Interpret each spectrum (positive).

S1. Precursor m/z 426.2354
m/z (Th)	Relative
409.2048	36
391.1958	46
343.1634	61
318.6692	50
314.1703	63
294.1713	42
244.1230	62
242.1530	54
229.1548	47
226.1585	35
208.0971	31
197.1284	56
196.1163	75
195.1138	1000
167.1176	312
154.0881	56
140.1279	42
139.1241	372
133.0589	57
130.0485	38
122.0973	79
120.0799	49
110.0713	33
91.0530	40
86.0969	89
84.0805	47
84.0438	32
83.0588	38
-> Low-mass fragments fit 139.1241 C8H15N2+, 122.0973 C8H12N+, 86.0969 C5H12N+. No confident formula. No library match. Retention time: 1.7 min.

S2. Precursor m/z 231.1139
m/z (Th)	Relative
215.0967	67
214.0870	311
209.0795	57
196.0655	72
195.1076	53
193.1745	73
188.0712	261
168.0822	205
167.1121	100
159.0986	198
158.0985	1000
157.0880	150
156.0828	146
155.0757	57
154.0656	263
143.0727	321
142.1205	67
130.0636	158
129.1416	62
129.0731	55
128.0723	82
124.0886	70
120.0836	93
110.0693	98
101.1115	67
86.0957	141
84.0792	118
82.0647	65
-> Tentative composition C13H15N2O2+. May be an in-source fragment. Retention time: 1.9 min.

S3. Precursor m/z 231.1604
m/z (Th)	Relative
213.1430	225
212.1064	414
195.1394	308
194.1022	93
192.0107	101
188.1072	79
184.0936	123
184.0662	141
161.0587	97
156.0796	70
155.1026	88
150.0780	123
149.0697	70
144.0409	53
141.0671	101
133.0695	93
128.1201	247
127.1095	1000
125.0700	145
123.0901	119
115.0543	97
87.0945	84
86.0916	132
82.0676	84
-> Precursor loses 2 H2O to 195.1394. No confident formula. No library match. Retention time: 3.3 min.

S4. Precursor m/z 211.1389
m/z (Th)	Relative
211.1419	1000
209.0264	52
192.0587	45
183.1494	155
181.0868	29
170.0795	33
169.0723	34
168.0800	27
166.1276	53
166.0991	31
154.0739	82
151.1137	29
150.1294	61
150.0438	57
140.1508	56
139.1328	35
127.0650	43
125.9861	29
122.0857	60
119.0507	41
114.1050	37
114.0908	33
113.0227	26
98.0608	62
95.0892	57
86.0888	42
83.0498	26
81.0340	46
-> No confident formula. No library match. Retention time: 3.8 min.

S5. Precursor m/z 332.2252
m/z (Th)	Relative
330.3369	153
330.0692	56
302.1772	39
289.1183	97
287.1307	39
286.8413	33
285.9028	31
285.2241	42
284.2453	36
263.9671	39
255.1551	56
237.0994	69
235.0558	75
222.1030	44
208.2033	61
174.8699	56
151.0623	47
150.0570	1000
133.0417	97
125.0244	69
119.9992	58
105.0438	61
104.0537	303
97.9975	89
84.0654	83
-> Tentative composition C17H34NO3S+. Retention time: 5.0 min.

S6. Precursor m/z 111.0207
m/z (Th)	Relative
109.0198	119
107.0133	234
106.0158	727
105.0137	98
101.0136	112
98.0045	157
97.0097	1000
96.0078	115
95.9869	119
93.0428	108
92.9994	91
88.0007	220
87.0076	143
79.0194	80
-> Low-mass fragments fit 96.0078 C4H2NO2+. No confident formula. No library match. Retention time: 6.0 min.

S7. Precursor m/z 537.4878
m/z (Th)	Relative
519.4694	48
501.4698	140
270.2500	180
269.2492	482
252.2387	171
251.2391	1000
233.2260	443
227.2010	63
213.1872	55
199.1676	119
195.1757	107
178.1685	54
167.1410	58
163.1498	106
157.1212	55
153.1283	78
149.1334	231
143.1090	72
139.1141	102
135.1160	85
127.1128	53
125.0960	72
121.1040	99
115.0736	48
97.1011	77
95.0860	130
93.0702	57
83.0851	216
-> Composition C34H65O4+; not identified further. Likely class: Fatty Acyls. Retention time: 6.8 min.
Peak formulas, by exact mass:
  83.0851 C6H11+
  93.0702 C7H9+
  95.0860 C7H11+
  97.1011 C7H13+
  125.0960 C8H13O+
  127.1128 C8H15O+
  135.1160 C10H15+
  149.1334 C11H17+
  153.1283 C10H17O+
  195.1757 C13H23O+
  227.2010 C14H27O2+
  233.2260 C17H29+
  269.2492 C17H33O2+
  501.4698 C34H61O2+ loss of 2 H2O

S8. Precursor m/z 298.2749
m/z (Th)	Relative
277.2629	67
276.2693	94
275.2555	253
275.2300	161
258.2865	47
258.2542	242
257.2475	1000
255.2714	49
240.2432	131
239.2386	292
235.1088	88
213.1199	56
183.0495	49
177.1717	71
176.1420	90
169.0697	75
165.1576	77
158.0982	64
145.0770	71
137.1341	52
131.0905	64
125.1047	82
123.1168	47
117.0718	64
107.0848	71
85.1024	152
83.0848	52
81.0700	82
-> Low-mass fragments fit 83.0848 C6H11+, 81.0700 C6H9+. Tentative formulas, best first: C18H36NO2+ (35% of fragment height). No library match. Retention time: 7.0 min.

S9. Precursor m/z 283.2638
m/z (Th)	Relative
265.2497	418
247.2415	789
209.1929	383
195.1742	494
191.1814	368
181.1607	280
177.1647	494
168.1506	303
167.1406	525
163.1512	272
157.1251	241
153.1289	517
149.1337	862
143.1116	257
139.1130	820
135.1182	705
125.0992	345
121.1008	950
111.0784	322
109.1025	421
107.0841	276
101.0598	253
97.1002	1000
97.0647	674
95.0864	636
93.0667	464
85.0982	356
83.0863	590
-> Composition C18H35O2+; not identified further. A better scan would help confirm this. Retention time: 7.1 min.

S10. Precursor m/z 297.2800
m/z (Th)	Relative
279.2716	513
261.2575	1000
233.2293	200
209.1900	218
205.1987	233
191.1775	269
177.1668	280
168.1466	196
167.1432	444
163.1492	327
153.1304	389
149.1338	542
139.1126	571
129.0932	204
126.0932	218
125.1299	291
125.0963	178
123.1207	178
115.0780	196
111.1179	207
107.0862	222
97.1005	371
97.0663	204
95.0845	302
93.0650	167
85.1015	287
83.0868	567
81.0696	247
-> Composition C19H37O2+; not identified further. Retention time: 7.5 min.

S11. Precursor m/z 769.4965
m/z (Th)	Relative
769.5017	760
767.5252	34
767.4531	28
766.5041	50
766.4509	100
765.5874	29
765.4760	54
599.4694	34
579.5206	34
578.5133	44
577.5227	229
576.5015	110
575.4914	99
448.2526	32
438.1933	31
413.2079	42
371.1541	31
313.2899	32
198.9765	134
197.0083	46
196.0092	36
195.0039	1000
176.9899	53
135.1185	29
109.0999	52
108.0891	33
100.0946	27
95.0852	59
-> Tentative composition C40H75NaO10P+. Retention time: 7.6 min.
Peak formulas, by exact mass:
  95.0852 C7H11+
  195.0039 C3H9NaO6P+
  198.9765 C5H5NaO5P+
  577.5227 C37H69O4+ loss of C3H6NaO6P
  769.5017 C40H75NaO10P+ (precursor)

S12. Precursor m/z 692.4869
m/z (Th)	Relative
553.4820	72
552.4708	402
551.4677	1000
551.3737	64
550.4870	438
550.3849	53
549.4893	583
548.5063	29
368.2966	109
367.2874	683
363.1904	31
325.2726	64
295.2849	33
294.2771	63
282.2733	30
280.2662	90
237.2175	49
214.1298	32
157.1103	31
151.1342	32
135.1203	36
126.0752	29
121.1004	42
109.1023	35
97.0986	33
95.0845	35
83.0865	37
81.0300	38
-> Tentatively the lipid PE 31:1;O (C36H70NO9P, [M+H]+). Retention time: 7.8 min.
Peak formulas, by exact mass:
  121.1004 C9H13+
  325.2726 C20H37O3+
  367.2874 C25H37NO+•
  368.2966 C25H38NO+
  549.4893 C35H65O4+ loss of CH6NO5P
  550.3849 C28H57NO7P+ loss of C8H14O2
  551.3737 C28H56O8P+ loss of C8H15NO
  551.4677 C34H63O5+ loss of C2H8NO4P
  553.4820 C34H65O5+ loss of C2H6NO4P

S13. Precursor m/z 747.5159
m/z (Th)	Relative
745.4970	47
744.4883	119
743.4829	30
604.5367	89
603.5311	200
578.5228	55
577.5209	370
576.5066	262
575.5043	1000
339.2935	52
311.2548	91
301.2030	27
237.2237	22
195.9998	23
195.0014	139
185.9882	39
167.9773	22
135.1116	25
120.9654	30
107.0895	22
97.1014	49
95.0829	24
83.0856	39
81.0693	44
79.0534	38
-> Tentative composition C40H76O10P+. Retention time: 7.9 min.
Peak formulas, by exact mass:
  81.0693 C6H9+
  97.1014 C7H13+
  575.5043 C37H67O4+ loss of C3H9O6P
  577.5209 C37H69O4+ loss of C3H7O6P
  603.5311 C39H71O4+ loss of CH5O6P

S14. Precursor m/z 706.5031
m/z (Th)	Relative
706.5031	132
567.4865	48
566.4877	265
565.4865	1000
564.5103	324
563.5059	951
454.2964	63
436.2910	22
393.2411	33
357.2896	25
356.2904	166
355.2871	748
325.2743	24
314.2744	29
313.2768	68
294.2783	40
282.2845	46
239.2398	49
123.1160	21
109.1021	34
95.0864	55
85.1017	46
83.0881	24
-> C37H73NO9P+; most likely C37H72NO9P as [M+H]+. No structure assigned. Retention time: 8.3 min.
Ranked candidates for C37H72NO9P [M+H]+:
  CCCCCCCCCCCCCCCC(=O)OC(COC(C)=O)COP(=O)(O)OCCNC(=O)CCCCCCCCCCCCC, p=10%
  CCCCCCCCCCCCCCCC(=O)OCC(COP(=O)(O)OCCNC(=O)CCCCCCCCCCCCC)OC(C)=O, p=10%
  not listed, p=80%
Peak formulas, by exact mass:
  85.1017 C6H13+
  95.0864 C7H11+
  355.2871 C24H37NO+•
  563.5059 C36H67O4+ loss of CH6NO5P
  565.4865 C35H65O5+ loss of C2H8NO4P
  706.5031 C37H73NO9P+ (precursor)

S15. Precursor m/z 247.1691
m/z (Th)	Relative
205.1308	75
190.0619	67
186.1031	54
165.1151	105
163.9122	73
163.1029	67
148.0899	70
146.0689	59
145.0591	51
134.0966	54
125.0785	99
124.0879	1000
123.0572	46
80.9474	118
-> Possibly a dimer of the ion at 124.0879. Tentative formulas, best first: C16H23O2+ (28% of fragment height). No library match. Retention time: 8.8 min.

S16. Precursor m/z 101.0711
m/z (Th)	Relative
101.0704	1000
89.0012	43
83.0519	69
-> Tentative composition C4H9N2O+. Retention time: 9.7 min.

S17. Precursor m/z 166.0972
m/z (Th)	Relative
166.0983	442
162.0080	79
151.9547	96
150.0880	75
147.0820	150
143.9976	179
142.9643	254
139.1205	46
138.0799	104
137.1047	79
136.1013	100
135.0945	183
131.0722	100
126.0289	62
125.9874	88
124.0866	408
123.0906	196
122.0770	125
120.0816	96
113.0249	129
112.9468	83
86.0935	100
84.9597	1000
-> Precursor loses C2H2O to 124.0866, HNCO to 123.0906. Low-mass fragments fit 124.0866 C6H10N3+, 120.0816 C8H10N+. No confident formula. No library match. Retention time: 10.5 min.

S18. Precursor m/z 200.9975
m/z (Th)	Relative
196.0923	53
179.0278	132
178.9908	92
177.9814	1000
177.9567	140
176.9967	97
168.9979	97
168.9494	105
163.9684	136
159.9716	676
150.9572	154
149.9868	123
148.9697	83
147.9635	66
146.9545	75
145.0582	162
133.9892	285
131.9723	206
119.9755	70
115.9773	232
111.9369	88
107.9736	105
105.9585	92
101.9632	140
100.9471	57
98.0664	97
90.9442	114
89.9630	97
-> Likely inorganic or metal-containing ion. Retention time: 12.7 min.

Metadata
Species: Escherichia coli
Mass spectrometer: maXis 4G
Study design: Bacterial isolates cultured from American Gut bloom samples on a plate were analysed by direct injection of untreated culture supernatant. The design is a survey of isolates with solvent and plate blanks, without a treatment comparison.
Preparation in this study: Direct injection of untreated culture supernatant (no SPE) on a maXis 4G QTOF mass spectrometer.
Run details: method: direct injection, maXis 4G; setting: American Gut bloom isolates; extract: untreated, no SPE; material: culture supernatant
Study: AMG Bloom Attack untreated supernatant
Keywords: bloom, bacteria, cultures
